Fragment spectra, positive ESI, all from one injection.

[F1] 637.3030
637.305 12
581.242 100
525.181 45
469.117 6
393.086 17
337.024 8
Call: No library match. Formula candidates: C27H50NaO15+ (score 0.39, explains 100%). Mass differences fit C4H8 to 581.242. Retention time: 1310 s.

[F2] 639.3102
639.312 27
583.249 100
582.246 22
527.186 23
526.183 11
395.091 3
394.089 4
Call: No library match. Formula candidates: C31H47N2O12+ (score 0.12, explains 66%). Mass differences fit C4H8 to 583.249. Retention time: 1314 s.

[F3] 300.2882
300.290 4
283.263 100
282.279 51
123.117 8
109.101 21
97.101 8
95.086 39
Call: [M+H]+ of C18H37NO2; probably Palmitoylethanolamide, CCCCCCCCCCCCCCCC(=O)NCCO or a near isomer. Class: Organonitrogen compounds. Retention time: 1325 s.
Assigned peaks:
  95.086 C7H11+
  97.101 C7H13+
  109.101 C8H13+ (loss of C10H25NO2)
  123.117 C9H15+ (loss of C9H23NO2)
  282.279 C18H36NO+ (loss of H2O)
  283.263 C18H35O2+ (loss of NH3)
  300.290 C18H38NO2+ precursor
Ranked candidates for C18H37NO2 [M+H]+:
  Palmitoylethanolamide, CCCCCCCCCCCCCCCC(=O)NCCO, p=75%
  2-aminoethyl hexadecanoate, CCCCCCCCCCCCCCCC(=O)OCCN, p=4%
  none of these, p=21%

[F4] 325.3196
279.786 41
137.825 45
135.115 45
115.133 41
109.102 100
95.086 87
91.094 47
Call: Best ion formula, uncertain: C20H41N2O+. This scan alone may not settle the call. Retention time: 1342 s.

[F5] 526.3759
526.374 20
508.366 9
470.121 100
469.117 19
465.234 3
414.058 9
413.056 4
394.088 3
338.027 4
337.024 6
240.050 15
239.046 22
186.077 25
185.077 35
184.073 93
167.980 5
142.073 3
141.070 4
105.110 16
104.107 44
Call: The ion is C26H55NO7P+. The selected precursor is its M+2 isotope peak. Retention time: 1352 s.

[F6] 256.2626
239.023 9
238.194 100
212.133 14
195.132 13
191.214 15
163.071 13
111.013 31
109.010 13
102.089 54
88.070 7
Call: The ion is C16H34NO+. This scan alone may not settle the call. Retention time: 1364 s.

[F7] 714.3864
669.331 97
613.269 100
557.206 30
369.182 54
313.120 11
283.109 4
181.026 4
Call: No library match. Formula candidates: C30H61NNaO16+ (score 0.08, explains 100%). Mass differences fit C2H7N to 669.331. Retention time: 1364 s.

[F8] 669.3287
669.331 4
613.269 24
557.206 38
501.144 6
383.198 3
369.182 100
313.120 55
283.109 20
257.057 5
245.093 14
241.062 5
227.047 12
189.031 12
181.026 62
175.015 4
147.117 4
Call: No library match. Formula candidates: C41H46N2NaO5+ (score 0.13, explains 100%). Mass differences fit C4H8 to 613.269. Retention time: 1366 s.

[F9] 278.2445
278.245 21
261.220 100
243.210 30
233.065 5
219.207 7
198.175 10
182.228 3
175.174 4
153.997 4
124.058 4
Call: The ion is C16H33NNaO+. Another ion of the same compound would help confirm this. Retention time: 1369 s.

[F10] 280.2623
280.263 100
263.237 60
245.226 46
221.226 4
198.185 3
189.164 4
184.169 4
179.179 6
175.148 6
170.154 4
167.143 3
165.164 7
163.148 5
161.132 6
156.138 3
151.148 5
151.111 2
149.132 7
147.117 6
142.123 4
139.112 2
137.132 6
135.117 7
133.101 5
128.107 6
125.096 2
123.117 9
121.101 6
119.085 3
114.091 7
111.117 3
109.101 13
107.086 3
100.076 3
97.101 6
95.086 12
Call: A weak lead: FA 18:2 amide, C18H33NO, [M+H]+. Retention time: 1375 s.
Assigned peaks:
  95.086 C7H11+ (loss of C11H23NO)
  97.101 C7H13+ (loss of C11H21NO)
  100.076 C5H10NO+ (loss of C13H24)
  107.086 C8H11+ (loss of C10H23NO)
  109.101 C8H13+ (loss of C10H21NO)
  111.117 C8H15+ (loss of C10H19NO)
  114.091 C6H12NO+ (loss of C12H22)
  119.085 C9H11+ (loss of C9H23NO)
  121.101 C9H13+ (loss of C9H21NO)
  123.117 C9H15+ (loss of C9H19NO)
  128.107 C7H14NO+ (loss of C11H20)
  133.101 C10H13+ (loss of C8H21NO)
  135.117 C10H15+ (loss of C8H19NO)
  137.132 C10H17+ (loss of C8H17NO)
  142.123 C8H16NO+ (loss of C10H18)
  147.117 C11H15+ (loss of C7H19NO)
  149.132 C11H17+ (loss of C7H17NO)
  151.148 C11H19+ (loss of C7H15NO)
  156.138 C9H18NO+ (loss of C9H16)
  163.148 C12H19+ (loss of C6H15NO)
  165.164 C12H21+ (loss of C6H13NO)
  167.143 C11H19O+ (loss of C7H15N)
  170.154 C10H20NO+ (loss of C8H14)
  179.179 C13H23+ (loss of C5H11NO)
  184.169 C11H22NO+ (loss of C7H12)
  198.185 C12H24NO+ (loss of C6H10)
  221.226 C16H29+ (loss of C2H5NO)
  245.226 C18H29+ (loss of H2O + NH3)
  263.237 C18H31O+ (loss of NH3)
  280.263 C18H34NO+ precursor

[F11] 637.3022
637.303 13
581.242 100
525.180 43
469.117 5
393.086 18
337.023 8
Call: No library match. Formula candidates: C27H50NaO15+ (score 0.72, explains 100%). Top candidate: [M+Na]+ of C27H50O15. Under C27H50NaO15+: fragment formulas: 581.242 C23H42NaO15+, 525.180 C19H34NaO15+, 469.117 C15H26NaO15+, 393.086 C11H21O15+, 337.023 C7H13O15+. Mass differences fit C4H8 to 581.242. Retention time: 1376 s.

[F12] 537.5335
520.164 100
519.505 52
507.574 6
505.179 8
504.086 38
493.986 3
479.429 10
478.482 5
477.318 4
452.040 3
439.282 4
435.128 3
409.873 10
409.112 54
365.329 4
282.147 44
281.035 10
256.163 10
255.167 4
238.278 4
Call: The ion is C34H69N2O2+. This scan alone may not settle the call. Some main peaks are unassigned, so the spectrum may be mixed. Retention time: 1382 s.

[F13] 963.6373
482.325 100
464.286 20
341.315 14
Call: Likely the lipid LPE 18:0 (C23H48NO7P, [2M+H]+). Another ion of the same compound would help confirm this. Retention time: 1403 s.
Assigned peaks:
  341.315 C20H41N2O2+
  464.286 C22H42NO9+

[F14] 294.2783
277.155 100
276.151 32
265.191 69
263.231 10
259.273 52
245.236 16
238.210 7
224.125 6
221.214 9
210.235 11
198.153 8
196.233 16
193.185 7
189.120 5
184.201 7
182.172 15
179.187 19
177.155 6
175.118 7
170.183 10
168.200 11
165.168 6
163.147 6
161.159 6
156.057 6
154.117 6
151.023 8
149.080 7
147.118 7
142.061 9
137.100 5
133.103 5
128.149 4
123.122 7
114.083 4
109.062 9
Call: Best ion formula, uncertain: C19H36NO+. This scan alone may not settle the call. Some main peaks are unassigned, so the spectrum may be mixed. Retention time: 1409 s.

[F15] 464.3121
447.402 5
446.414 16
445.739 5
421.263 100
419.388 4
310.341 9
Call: The ion is C23H47NO6P+. This scan alone may not settle the call. Retention time: 1412 s.

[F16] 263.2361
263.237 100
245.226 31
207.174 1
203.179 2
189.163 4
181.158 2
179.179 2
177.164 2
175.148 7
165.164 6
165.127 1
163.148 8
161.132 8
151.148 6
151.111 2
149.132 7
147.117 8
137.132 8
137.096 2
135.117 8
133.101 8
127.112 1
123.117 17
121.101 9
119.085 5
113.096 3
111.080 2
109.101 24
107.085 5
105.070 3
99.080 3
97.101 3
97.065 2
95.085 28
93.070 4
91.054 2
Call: The ion is C18H31O+. Retention time: 1413 s.
Assigned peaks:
  91.054 C7H7+ (loss of C11H24O)
  93.070 C7H9+ (loss of C11H22O)
  95.085 C7H11+ (loss of C11H20O)
  97.065 C6H9O+ (loss of C12H22)
  97.101 C7H13+ (loss of C11H18O)
  99.080 C6H11O+ (loss of C12H20)
  105.070 C8H9+ (loss of C10H22O)
  107.085 C8H11+ (loss of C10H20O)
  109.101 C8H13+ (loss of C10H18O)
  111.080 C7H11O+ (loss of C11H20)
  113.096 C7H13O+ (loss of C11H18)
  119.085 C9H11+ (loss of C9H20O)
  121.101 C9H13+ (loss of C9H18O)
  123.117 C9H15+ (loss of C9H16O)
  127.112 C8H15O+ (loss of C10H16)
  133.101 C10H13+ (loss of C8H18O)
  135.117 C10H15+ (loss of C8H16O)
  137.096 C9H13O+ (loss of C9H18)
  137.132 C10H17+ (loss of C8H14O)
  147.117 C11H15+ (loss of C7H16O)
  149.132 C11H17+ (loss of C7H14O)
  151.111 C10H15O+ (loss of C8H16)
  151.148 C11H19+ (loss of C7H12O)
  161.132 C12H17+ (loss of C6H14O)
  163.148 C12H19+ (loss of C6H12O)
  165.127 C11H17O+ (loss of C7H14)
  165.164 C12H21+ (loss of C6H10O)
  175.148 C13H19+ (loss of C5H12O)
  177.164 C13H21+ (loss of C5H10O)
  179.179 C13H23+ (loss of C5H8O)
  181.158 C12H21O+ (loss of C6H10)
  189.163 C14H21+ (loss of C4H10O)
  203.179 C15H23+ (loss of C3H8O)
  207.174 C14H23O+ (loss of C4H8)
  245.226 C18H29+ (loss of H2O)
  263.237 C18H31O+ precursor

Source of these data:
Organism: Mus musculus
Instrument: LTQ Orbitrap Velos
Material: brain cortex
Extract: MPLEx chloroform/methanol, lipid phase
Treatment: wild-type West Nile virus
Method: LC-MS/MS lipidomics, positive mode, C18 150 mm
Strain: C57BL/6J
Time: 6 days
Title: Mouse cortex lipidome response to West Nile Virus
